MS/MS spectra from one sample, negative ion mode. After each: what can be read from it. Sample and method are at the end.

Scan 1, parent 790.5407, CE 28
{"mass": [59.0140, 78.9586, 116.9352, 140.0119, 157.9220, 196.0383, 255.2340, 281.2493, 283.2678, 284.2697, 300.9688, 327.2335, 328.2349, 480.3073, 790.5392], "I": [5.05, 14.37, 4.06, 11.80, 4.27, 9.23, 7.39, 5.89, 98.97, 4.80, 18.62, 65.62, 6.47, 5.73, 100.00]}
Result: Ion formula C45H77NO8P-; adduct and structure open. Retention time: 686 s.

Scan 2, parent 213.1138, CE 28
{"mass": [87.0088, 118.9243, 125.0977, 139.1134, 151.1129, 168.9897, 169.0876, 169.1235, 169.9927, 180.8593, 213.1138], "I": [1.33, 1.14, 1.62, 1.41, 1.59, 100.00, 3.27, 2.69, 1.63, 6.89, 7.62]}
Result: Ion formula C11H17O4-; adduct and structure open. This ion alone may not settle the call. Some main peaks are unassigned, so the spectrum may be mixed. The spectrum may be mixed. Retention time: 686 s.

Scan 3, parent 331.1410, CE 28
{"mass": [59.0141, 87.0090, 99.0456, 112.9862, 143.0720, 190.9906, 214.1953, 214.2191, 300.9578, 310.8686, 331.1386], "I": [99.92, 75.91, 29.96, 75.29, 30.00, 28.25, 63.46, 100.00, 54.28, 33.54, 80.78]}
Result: Ion formula probably C15H23O8-. This ion alone may not settle the call. Retention time: 684 s.

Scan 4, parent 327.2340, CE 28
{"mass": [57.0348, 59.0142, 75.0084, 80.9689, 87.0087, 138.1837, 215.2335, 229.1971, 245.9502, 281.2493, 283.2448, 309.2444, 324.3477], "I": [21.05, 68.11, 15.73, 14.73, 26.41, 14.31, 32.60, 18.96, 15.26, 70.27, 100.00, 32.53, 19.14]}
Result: Ion formula probably C22H31O2-. Possibly formed in the source. The spectrum may be mixed. Retention time: 684 s.

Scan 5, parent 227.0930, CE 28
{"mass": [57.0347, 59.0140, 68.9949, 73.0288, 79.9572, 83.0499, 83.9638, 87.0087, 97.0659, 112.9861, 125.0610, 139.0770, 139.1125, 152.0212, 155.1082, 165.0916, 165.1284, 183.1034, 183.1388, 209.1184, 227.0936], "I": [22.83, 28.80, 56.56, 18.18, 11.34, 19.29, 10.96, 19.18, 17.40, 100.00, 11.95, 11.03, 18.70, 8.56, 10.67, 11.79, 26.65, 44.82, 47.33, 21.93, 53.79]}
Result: Ion formula probably C11H15O5-. The spectrum may be mixed. Retention time: 685 s.

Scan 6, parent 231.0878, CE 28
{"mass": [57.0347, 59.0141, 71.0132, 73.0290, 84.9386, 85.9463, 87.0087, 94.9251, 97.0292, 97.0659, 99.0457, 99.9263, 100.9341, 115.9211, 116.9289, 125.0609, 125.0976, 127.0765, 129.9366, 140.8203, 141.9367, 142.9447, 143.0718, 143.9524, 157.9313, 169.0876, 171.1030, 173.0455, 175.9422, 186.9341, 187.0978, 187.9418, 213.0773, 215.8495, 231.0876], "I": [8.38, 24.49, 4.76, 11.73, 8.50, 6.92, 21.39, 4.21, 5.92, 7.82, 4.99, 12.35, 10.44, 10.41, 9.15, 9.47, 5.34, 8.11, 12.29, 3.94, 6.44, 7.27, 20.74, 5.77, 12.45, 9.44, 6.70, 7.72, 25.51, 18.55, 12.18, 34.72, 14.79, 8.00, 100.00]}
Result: Ion formula C10H15O6-; adduct and structure open. Retention time: 684 s.

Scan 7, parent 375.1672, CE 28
{"mass": [57.0347, 64.0293, 87.0087, 99.0455, 143.0715, 216.8997, 329.1629, 375.1656], "I": [49.88, 33.20, 67.19, 37.50, 46.22, 66.89, 100.00, 61.47], "annotation": ["C3H5O-", "", "C3H3O3-", "C5H7O2-", "C7H11O3-", "", "", "C17H27O9- (precursor)"]}
Result: Ion formula probably C17H27O9-. This scan alone may not settle the call. Estimated probability 0.78. The spectrum may be mixed. Retention time: 684 s.

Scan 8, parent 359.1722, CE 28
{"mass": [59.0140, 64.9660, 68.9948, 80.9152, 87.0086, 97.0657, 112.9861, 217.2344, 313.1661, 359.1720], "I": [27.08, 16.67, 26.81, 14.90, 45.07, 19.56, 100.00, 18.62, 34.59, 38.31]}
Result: Precursor loses CH2O2 to 313.1661. Low-mass fragments fit 87.0086 C3H3O3-, 59.0140 C2H3O2-. No formula scored well. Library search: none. The spectrum may be mixed. Retention time: 683 s.

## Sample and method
Sample origin: Mus musculus
Mass spectrometer: Thermo Q Exactive HF hybrid Orbitrap
Medium: standard chow diet
Material: liver
Project: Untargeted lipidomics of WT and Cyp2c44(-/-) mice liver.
